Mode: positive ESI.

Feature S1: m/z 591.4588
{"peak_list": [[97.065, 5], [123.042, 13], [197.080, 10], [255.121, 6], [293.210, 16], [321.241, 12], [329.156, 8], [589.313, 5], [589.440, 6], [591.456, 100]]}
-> No confident match or formula. Observed at 8.3 min.

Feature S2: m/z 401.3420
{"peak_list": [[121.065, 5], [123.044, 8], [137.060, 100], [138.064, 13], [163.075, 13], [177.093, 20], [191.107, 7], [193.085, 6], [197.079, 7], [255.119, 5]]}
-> Best ion formula, uncertain: C27H45O2+. A better scan would help confirm this. (p = 0.77). Observed at 8.3 min.
Peak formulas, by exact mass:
- m/z 137.060 C8H9O2+
- m/z 177.093 C11H13O2+
- m/z 191.107 C12H15O2+

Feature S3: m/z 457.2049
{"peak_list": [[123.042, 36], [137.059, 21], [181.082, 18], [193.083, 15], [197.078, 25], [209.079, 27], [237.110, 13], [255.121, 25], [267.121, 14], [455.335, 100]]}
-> No annotation. Observed at 8.4 min.

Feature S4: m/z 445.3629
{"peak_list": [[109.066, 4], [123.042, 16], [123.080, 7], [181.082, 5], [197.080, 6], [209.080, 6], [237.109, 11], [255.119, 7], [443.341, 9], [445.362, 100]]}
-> Low-mass fragments fit 109.066 C7H9O+. Observed at 8.8 min.

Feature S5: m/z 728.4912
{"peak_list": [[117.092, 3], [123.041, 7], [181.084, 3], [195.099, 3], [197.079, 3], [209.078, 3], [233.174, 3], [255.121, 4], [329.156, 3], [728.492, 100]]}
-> Low-mass fragments fit 117.092 C6H13O2+. Observed at 9.0 min.

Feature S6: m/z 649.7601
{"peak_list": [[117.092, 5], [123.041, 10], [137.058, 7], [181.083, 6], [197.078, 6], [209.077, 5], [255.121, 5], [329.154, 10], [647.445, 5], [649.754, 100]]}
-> Low-mass fragments fit 117.092 C6H13O2+. Observed at 9.1 min.

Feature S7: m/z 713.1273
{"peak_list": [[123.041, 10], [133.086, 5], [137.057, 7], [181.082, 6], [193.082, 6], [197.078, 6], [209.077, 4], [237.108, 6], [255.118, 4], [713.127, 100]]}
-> No annotation. Observed at 9.1 min.

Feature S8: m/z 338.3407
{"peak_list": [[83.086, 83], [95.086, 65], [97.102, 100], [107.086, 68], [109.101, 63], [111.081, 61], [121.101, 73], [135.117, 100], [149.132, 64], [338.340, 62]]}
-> Low-mass fragments fit 107.086 C8H11+, 97.102 C7H13+, 95.086 C7H11+, 83.086 C6H11+. Observed at 9.2 min.

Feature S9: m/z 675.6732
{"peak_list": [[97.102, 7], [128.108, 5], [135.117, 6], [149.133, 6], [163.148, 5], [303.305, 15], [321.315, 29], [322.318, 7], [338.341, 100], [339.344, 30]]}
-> The ion at 338.341 would be the monomer if this is a proton-bound dimer. Low-mass fragments fit 149.133 C11H17+, 97.102 C7H13+. Observed at 9.2 min.

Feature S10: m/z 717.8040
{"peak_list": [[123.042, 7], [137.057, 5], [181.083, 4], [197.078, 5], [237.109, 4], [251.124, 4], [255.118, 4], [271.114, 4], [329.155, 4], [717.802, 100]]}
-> Unassigned. Observed at 9.3 min.

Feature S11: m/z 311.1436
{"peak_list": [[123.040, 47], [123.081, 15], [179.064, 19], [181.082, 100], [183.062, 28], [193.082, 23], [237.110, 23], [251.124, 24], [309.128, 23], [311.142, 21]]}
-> Neutral losses: C2H4O2 to 251.124. Observed at 10.2 min.

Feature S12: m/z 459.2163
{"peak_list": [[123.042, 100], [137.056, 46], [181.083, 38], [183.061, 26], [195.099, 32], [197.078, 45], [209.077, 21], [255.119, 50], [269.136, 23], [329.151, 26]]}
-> Unassigned. Observed at 10.7 min.

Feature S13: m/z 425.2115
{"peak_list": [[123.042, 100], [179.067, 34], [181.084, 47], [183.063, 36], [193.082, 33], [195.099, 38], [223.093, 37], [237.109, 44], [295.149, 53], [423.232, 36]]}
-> Unassigned. Observed at 10.8 min.

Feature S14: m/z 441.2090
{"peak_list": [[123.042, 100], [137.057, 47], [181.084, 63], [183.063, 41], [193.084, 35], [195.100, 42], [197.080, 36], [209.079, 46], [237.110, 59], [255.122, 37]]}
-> Ion C20H34NaO9+, likely [M+Na]+ of C20H34O9; structure open. A better scan would help confirm this. (p = 0.78). Observed at 11.6 min.
Peak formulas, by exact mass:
- m/z 123.042 C5H8NaO2+
- m/z 137.057 C6H10NaO2+
- m/z 181.084 C8H14NaO3+
- m/z 193.084 C9H14NaO3+
- m/z 195.100 C9H16NaO3+
- m/z 197.080 C8H14NaO4+
- m/z 209.079 C9H14NaO4+
- m/z 237.110 C11H18NaO4+
- m/z 255.122 C11H20NaO5+

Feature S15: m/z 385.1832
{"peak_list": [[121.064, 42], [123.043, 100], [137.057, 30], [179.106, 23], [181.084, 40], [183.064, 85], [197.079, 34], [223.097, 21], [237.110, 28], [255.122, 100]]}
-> Best ion formula, uncertain: C17H30NaO8+. (p = 0.60). Observed at 11.8 min.
Peak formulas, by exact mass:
- m/z 121.064 C6H10NaO+
- m/z 123.043 C5H8NaO2+
- m/z 137.057 C6H10NaO2+
- m/z 179.106 C9H16NaO2+
- m/z 181.084 C8H14NaO3+
- m/z 183.064 C7H12NaO4+
- m/z 197.079 C8H14NaO4+
- m/z 223.097 C10H16NaO4+
- m/z 255.122 C11H20NaO5+

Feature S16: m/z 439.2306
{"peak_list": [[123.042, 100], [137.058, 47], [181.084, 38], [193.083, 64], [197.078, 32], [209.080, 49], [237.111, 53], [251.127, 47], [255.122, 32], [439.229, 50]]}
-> Not annotated. Observed at 11.9 min.

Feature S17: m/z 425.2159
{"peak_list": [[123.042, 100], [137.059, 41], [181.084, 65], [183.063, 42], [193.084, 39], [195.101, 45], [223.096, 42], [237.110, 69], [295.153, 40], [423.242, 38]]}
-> Ion C20H34NaO8+, likely [M+Na]+ of C20H34O8; structure open. A better scan would help confirm this. (p = 0.74). Observed at 11.9 min.
Peak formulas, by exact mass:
- m/z 123.042 C5H8NaO2+
- m/z 137.059 C6H10NaO2+
- m/z 181.084 C8H14NaO3+
- m/z 183.063 C7H12NaO4+
- m/z 193.084 C9H14NaO3+
- m/z 195.101 C9H16NaO3+
- m/z 223.096 C10H16NaO4+
- m/z 237.110 C11H18NaO4+
- m/z 295.153 C14H24NaO5+

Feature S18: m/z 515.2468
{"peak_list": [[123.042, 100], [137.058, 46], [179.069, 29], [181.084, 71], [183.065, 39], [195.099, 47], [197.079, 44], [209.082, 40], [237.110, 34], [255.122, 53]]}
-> Best ion formula, uncertain: C21H35N6O9+. This spectrum alone may not be enough to confirm it. (p = 0.69). Observed at 11.9 min.
Peak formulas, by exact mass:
- m/z 179.069 C6H7N6O+
- m/z 209.082 C11H13O4+
- m/z 255.122 C9H15N6O3+

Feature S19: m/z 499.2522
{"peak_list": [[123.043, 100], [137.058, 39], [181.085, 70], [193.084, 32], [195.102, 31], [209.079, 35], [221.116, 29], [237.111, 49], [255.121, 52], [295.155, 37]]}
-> Best ion formula, uncertain: C23H40NaO10+. A better scan would help confirm this. (p = 0.72). Observed at 11.9 min.
Peak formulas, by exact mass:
- m/z 123.043 C5H8NaO2+
- m/z 137.058 C6H10NaO2+
- m/z 181.085 C8H14NaO3+
- m/z 195.102 C9H16NaO3+
- m/z 209.079 C9H14NaO4+
- m/z 221.116 C11H18NaO3+
- m/z 237.111 C11H18NaO4+
- m/z 255.121 C11H20NaO5+

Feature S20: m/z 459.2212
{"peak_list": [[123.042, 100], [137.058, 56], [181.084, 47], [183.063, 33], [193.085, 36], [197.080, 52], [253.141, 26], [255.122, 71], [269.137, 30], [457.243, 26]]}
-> Best ion formula, uncertain: C20H36NaO10+. Another ion of the same compound would help confirm this. (p = 0.80). Observed at 12.0 min.
Peak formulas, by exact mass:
- m/z 123.042 C5H8NaO2+
- m/z 137.058 C6H10NaO2+
- m/z 181.084 C8H14NaO3+
- m/z 183.063 C7H12NaO4+
- m/z 193.085 C9H14NaO3+
- m/z 197.080 C8H14NaO4+
- m/z 253.141 C12H22NaO4+
- m/z 255.122 C11H20NaO5+
- m/z 269.137 C12H22NaO5+

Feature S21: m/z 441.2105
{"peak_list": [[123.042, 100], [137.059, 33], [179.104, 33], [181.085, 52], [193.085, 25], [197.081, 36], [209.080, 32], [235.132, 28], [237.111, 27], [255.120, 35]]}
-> Ion C20H34NaO9+, likely [M+Na]+ of C20H34O9; structure open. A better scan would help confirm this. (p = 0.72). Observed at 12.1 min.
Peak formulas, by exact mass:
- m/z 123.042 C5H8NaO2+
- m/z 137.059 C6H10NaO2+
- m/z 181.085 C8H14NaO3+
- m/z 193.085 C9H14NaO3+
- m/z 197.081 C8H14NaO4+
- m/z 209.080 C9H14NaO4+
- m/z 235.132 C12H20NaO3+
- m/z 237.111 C11H18NaO4+

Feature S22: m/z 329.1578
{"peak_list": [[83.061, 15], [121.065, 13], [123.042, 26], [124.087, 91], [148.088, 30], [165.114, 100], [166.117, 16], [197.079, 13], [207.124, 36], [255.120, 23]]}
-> Low-mass fragments fit 148.088 C8H10N3+, 124.087 C6H10N3+, 83.061 C4H7N2+. Observed at 12.2 min.

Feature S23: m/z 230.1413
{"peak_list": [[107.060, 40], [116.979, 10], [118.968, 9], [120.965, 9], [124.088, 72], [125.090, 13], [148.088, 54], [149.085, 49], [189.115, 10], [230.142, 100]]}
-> Best ion formula, uncertain: C12H16N5+. A better scan would help confirm this. (p = 0.81). Observed at 12.3 min.
Peak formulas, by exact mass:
- m/z 124.088 C6H10N3+
- m/z 148.088 C8H10N3+
- m/z 189.115 C10H13N4+
- m/z 230.142 C12H16N5+ (precursor)

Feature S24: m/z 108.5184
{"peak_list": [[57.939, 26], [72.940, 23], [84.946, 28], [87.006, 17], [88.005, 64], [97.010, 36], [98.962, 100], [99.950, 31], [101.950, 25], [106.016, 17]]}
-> Likely inorganic or metal-containing ion. (p = 0.80). Observed at 12.3 min.

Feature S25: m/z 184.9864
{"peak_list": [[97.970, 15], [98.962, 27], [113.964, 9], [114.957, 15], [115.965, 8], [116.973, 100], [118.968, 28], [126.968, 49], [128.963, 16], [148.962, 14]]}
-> Likely inorganic or metal-containing ion. (p = 0.80). Observed at 12.3 min.

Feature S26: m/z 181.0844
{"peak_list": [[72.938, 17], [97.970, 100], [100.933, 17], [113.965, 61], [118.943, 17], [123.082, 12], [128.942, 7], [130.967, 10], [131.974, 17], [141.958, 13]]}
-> Likely inorganic or metal-containing ion. (p = 0.80). Observed at 12.5 min.

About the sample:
Sample origin: Mus musculus
Mass spectrometer: maXis
Preparation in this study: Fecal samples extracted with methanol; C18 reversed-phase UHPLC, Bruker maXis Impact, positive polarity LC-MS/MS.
This injection: material: feces; extract: methanol; method: C18 RP-UHPLC, positive mode, maXis Impact
Dataset: SEED Mouse Fecal
